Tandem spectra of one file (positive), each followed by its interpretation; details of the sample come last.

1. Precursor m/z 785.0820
#1 54.9105 : 2
#2 70.9027 : 2
#3 271.9483 : 3
#4 277.0338 : 100 "C13H9O7+"
#5 303.0133 : 22
#6 336.8863 : 5
#7 345.0236 : 11 "C16H9O9+"
#8 387.1686 : 3
#9 447.0540 : 3
#10 535.7149 : 3
#11 712.1604 : 3
#12 745.5801 : 3
#13 745.6891 : 3
#14 757.4265 : 3
[M+H]+ of C34H24O22; a weak lead is Casuariin, O=C1OCC(O)C(C2OC(=O)c3cc(O)c(O)c(O)c3-c3c(O)c(O)c(O)c4c3C(=O)OC2C4O)OC(=O)c2cc(O)c(O)c(O)c2-c2c1cc(O)c(O)c2O or something close to it. It comes off at 2.0 min.
Candidates for C34H24O22 [M+H]+, with the chance of each: Pedunculagin, O=C1OCC2OC(O)C3OC(=O)c4cc(O)c(O)c(O)c4-c4c(cc(O)c(O)c4O)C(=O)OC3C2OC(=O)c2cc(O)c(O)c(O)c2-c2c1cc(O)c(O)c2O: 0.25 | Casuariin, O=C1OCC(O)C(C2OC(=O)c3cc(O)c(O)c(O)c3-c3c(O)c(O)c(O)c4c3C(=O)OC2C4O)OC(=O)c2cc(O)c(O)c(O)c2-c2c1cc(O)c(O)c2O: 0.14 | other: 0.61

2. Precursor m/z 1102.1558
#1 81.0341 : 6 "C5H5O+"
#2 109.0286 : 6 "C6H5O2+"
#3 132.1003 : 5
#4 153.0177 : 31 "C7H5O4+"
#5 172.0196 : 5
#6 185.0447 : 7 "C8H9O5+"
#7 193.0060 : 6
#8 213.0375 : 6
#9 221.0073 : 19
#10 259.0242 : 7 "C13H7O6+"
#11 277.0339 : 100 "C13H9O7+"
#12 303.0132 : 26
#13 451.0480 : 7
#14 896.8542 : 6
#15 915.1101 : 24 "C39H31O26+"
#16 1085.1240 : 17
C46H40NO31+; most likely C46H36O31 as [M+NH4]+. No structure assigned. It comes off at 2.0 min.
Candidates for C46H36O31 [M+NH4]+, with the chance of each: O=C(OC1OC2COC(=O)c3cc(O)c(O)c(O)c3-c3c(cc(O)c(O)c3O)C(=O)OC3C2OC(=O)C24CC5(O)OC6(OCC(O)C6O)C2OC2(O)C4c4c(cc(O)c(O)c4OC52O)C(=O)OC13)c1cc(O)c(O)c(O)c1: 0.07 | O=C(OC1OC2COC(=O)c3cc(O)c(O)c(O)c3-c3c(cc(O)c(O)c3O)C(=O)OC3C2OC(=O)C24CC5(O)OC6(OCC(O)C6O)C2OC5(O)C2(O)Oc5c(O)c(O)cc(c5C42)C(=O)OC13)c1cc(O)c(O)c(O)c1: 0.04 | other: 0.89

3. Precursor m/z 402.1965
#1 61.0292 : 3
#2 69.0340 : 3
#3 73.0289 : 2
#4 85.0288 : 73 "C4H5O2+"
#5 91.0393 : 8 "C3H7O3+"
#6 97.0287 : 14 "C5H5O2+"
#7 99.0443 : 3
#8 109.0286 : 4 "C6H5O2+"
#9 127.0389 : 37 "C6H7O3+"
#10 145.0493 : 100 "C6H9O4+"
#11 163.0598 : 38 "C6H11O5+"
#12 223.1171 : 6 "C9H19O6+"
#13 325.1129 : 1
[M+NH4]+ of C15H28O11; a weak lead is CCCOC1OC(CO)C(OC2OC(CO)C(O)C(O)C2O)C(O)C1O or something close to it. It comes off at 2.3 min.
Candidates for C15H28O11 [M+NH4]+, with the chance of each: CCCOC1OC(CO)C(OC2OC(CO)C(O)C(O)C2O)C(O)C1O: 0.12 | CCCOC1OC(COC2OC(CO)C(O)C(O)C2O)C(O)C(O)C1O: 0.11 | other: 0.77

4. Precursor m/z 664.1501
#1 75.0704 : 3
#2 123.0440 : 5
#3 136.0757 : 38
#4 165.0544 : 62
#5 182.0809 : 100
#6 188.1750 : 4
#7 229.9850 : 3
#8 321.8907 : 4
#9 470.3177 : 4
Formula candidates: C29H30NO17+, score 0.83. If C29H30NO17+: assigned ions: 182.0809 C9H12NO3+, 165.0544 C9H9O3+, 123.0440 C7H7O2+. It comes off at 2.3 min.

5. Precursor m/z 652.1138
#1 83.9047 : 5
#2 153.0183 : 35 "C7H5O4+"
#3 225.0639 : 6
#4 277.0336 : 100 "C13H9O7+"
#5 303.0135 : 12
#6 336.8484 : 14
#7 336.8881 : 11
#8 363.9109 : 6
#9 426.9335 : 6
#10 480.1091 : 6
#11 522.8543 : 6
#12 544.0692 : 6
C27H26NO18+; most likely C27H22O18 as [M+NH4]+. No structure assigned. It comes off at 2.4 min.
Candidates for C27H22O18 [M+NH4]+, with the chance of each: Strictinin, O=C(OC1OC2COC(=O)c3cc(O)c(O)c(O)c3-c3c(cc(O)c(O)c3O)C(=O)OC2C(O)C1O)c1cc(O)c(O)c(O)c1: 0.10 | sanguiin h4, O=C(OC1OC(CO)C(O)C2OC(=O)c3cc(O)c(O)c(O)c3-c3c(cc(O)c(O)c3O)C(=O)OC12)c1cc(O)c(O)c(O)c1: 0.05 | O=C(OC1C(O)OC2COC(=O)c3cc(O)c(O)c(O)c3-c3c(cc(O)c(O)c3O)C(=O)OC2C1O)c1cc(O)c(O)c(O)c1: 0.04 | Hippomannin A, O=CC(OC(=O)c1cc(O)c(O)c(O)c1)C(O)C1OC(=O)c2cc(O)c(O)c(O)c2-c2c(cc(O)c(O)c2O)C(=O)OCC1O: 0.04 | other: 0.77

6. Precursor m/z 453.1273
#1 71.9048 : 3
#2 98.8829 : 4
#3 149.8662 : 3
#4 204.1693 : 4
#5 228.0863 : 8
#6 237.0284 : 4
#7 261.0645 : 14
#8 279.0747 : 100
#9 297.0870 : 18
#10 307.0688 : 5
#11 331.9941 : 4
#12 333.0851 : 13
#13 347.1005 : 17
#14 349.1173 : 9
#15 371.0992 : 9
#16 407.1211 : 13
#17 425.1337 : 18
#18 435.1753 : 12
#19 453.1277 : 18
Losses from the precursor: CO to 425.1337, CH2O2 to 407.1211. It comes off at 2.7 min.

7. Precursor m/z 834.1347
#1 90.1147 : 4
#2 188.9710 : 4
#3 277.0338 : 100 "C13H9O7+"
#4 291.0490 : 5 "C14H11O7+"
#5 303.0129 : 42
#6 336.7920 : 12
#7 336.8351 : 10
#8 414.6511 : 4
#9 426.9164 : 5
#10 465.0617 : 6
#11 495.8147 : 5
#12 548.2599 : 5
#13 654.3967 : 5
#14 677.5536 : 4
#15 745.6818 : 8
Best ion formula, uncertain: C35H32NO23+. This scan alone may not settle the call. It comes off at 2.8 min.

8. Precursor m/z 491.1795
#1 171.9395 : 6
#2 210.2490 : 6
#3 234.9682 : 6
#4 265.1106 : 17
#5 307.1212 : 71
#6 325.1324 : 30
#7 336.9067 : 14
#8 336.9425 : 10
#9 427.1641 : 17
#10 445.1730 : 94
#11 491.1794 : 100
Formula candidates: C25H28N2NaO7+, score 0.10. Losses from the precursor: CH2O2 to 445.1730, CH2O2 + H2O to 427.1641. It comes off at 2.9 min.

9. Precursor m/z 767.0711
#1 60.9687 : 4
#2 69.0343 : 5 "C4H5O+"
#3 98.1300 : 3
#4 277.0334 : 66 "C13H9O7+"
#5 282.7614 : 5
#6 303.0130 : 100
#7 336.9045 : 12
#8 370.7150 : 4
#9 745.6488 : 6
#10 745.7722 : 8
The ion is C34H23O21+. This scan alone may not settle the call. It comes off at 3.0 min.
Candidates for C34H24O22 [M+H-H2O]+, with the chance of each: Pedunculagin, O=C1OCC2OC(O)C3OC(=O)c4cc(O)c(O)c(O)c4-c4c(cc(O)c(O)c4O)C(=O)OC3C2OC(=O)c2cc(O)c(O)c(O)c2-c2c1cc(O)c(O)c2O: 0.25 | other: 0.75

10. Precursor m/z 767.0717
#1 127.8632 : 6
#2 153.0178 : 14 "C7H5O4+"
#3 174.0292 : 7
#4 202.8340 : 7
#5 210.0094 : 7
#6 237.8362 : 7
#7 276.0248 : 7
#8 277.0338 : 57 "C13H9O7+"
#9 303.0128 : 100
#10 336.8690 : 14
#11 336.9033 : 11
#12 336.9551 : 7
#13 427.9075 : 8
#14 453.0061 : 21
#15 481.4420 : 8
#16 535.2827 : 7
#17 745.7985 : 15
Best ion formula, uncertain: C34H23O21+. This ion alone may not settle the call. It comes off at 3.5 min.

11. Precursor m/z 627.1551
#1 85.0289 : 12 "C4H5O2+"
#2 191.1506 : 5
#3 303.0492 : 100 "C15H11O7+"
#4 319.0441 : 21 "C15H11O8+"
#5 461.1460 : 6
C27H31O17+; most likely C27H30O17 as [M+H]+. No structure assigned. It comes off at 3.5 min.
Candidates for C27H30O17 [M+H]+, with the chance of each: q-Gal-glu, O=c1c(OC2OC(CO)C(O)C(O)C2O)c(-c2ccc(O)c(O)c2)oc2cc(OC3OC(CO)C(O)C(O)C3O)cc(O)c12: 0.14 | Quercetin-3,4'-O-di-beta-glucoside, O=c1c(OC2OC(CO)C(O)C(O)C2O)c(-c2ccc(OC3OC(CO)C(O)C(O)C3O)c(O)c2)oc2cc(O)cc(O)c12: 0.05 | Quercetin 3-O-sophoroside, O=c1c(OC2OC(CO)C(O)C(O)C2OC2OC(CO)C(O)C(O)C2O)c(-c2ccc(O)c(O)c2)oc2cc(O)cc(O)c12: 0.04 | Linocinamarin, O=c1c(OC2OC(CO)C(O)C(O)C2O)c(-c2ccc(O)cc2)oc2c(OC3OC(CO)C(O)C(O)C3O)c(O)cc(O)c12: 0.03 | other: 0.74

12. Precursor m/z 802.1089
#1 97.0282 : 3
#2 107.9153 : 3
#3 153.0180 : 32 "C7H5O4+"
#4 191.0655 : 3
#5 235.9999 : 3
#6 276.1199 : 4
#7 277.0338 : 100 "C13H9O7+"
#8 297.0616 : 6
#9 303.0128 : 28
#10 336.8149 : 8
#11 336.8540 : 9
#12 362.3373 : 4
#13 453.0084 : 90
#14 471.0199 : 6 "C21H11O13+"
#15 745.7777 : 6
[M+NH4]+ of C34H24O22; a weak lead is O=C(OC1C(O)OC(CO)C(O)C1OC(=O)c1cc(O)c(O)c(O)c1Oc1cc2c(=O)oc3c(O)c(O)cc4c(=O)oc(c1O)c2c34)c1cc(O)c(O)c(O)c1 or something close to it. It comes off at 3.6 min.

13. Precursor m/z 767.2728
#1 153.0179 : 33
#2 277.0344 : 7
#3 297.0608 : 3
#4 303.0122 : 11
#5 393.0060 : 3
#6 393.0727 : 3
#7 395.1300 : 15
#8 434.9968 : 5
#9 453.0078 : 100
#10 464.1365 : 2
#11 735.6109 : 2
Best ion formula, uncertain: C34H48NaO18+. This scan alone may not settle the call. It comes off at 3.6 min.

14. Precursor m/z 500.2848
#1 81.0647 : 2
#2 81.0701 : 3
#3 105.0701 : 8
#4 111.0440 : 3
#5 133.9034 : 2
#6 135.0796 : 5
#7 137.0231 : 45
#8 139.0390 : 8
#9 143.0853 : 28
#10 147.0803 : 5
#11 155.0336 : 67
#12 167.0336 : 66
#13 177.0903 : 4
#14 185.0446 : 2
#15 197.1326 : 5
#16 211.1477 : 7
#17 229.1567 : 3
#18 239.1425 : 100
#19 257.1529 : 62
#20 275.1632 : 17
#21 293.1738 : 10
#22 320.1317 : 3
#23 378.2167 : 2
Formula candidates: C25H42NO9+, score 0.83. Top candidate: [M+NH4]+ of C25H38O9. If C25H42NO9+: peaks explained: 293.1738 C17H25O4+, 275.1632 C17H23O3+, 257.1529 C17H21O2+, 239.1425 C17H19O+, 211.1477 C16H19+, 197.1326 C15H17+, 167.0336 C8H7O4+, 155.0336 C7H7O4+, 147.0803 C10H11O+, 143.0853 C11H11+, 139.0390 C7H7O3+, 137.0231 C7H5O3+, 135.0796 C9H11O+, 105.0701 C8H9+. It comes off at 3.6 min.

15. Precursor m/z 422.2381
#1 62.0839 : 3
#2 85.0651 : 10 "C5H9O+"
#3 91.0544 : 4
#4 93.0702 : 3
#5 95.0494 : 16 "C6H7O+"
#6 95.0859 : 3
#7 97.0656 : 4
#8 107.0493 : 9 "C7H7O+"
#9 119.0857 : 13 "C9H11+"
#10 121.0644 : 6 "C8H9O+"
#11 123.0807 : 4
#12 133.1013 : 8 "C10H13+"
#13 137.0957 : 7 "C9H13O+"
#14 149.0964 : 3
#15 151.1118 : 6 "C10H15O+"
#16 161.0958 : 56 "C11H13O+"
#17 161.1325 : 7 "C12H17+"
#18 163.1105 : 4
#19 179.1064 : 100 "C11H15O2+"
#20 183.1367 : 3
#21 189.8337 : 4
#22 197.1168 : 46 "C11H17O3+"
#23 198.0592 : 3
#24 207.1378 : 10 "C13H19O2+"
#25 215.1273 : 48 "C11H19O4+"
#26 225.1129 : 5 "C12H17O4+"
#27 225.1482 : 20 "C13H21O3+"
#28 332.0465 : 4
#29 344.9698 : 3
#30 422.2385 : 6 "C19H36NO9+ precursor"
C19H36NO9+; most likely C19H32O9 as [M+NH4]+. No structure assigned. This scan alone may not settle the call. It comes off at 3.6 min.

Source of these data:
Source: Euphorbia jansenvillensis
Mass spectrometer: Orbitrap Fusion
Study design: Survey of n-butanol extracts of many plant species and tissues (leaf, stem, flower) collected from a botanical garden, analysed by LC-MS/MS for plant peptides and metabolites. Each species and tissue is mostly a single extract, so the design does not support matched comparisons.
Material: stem
Setting: botanical garden, adult live plants
Dataset: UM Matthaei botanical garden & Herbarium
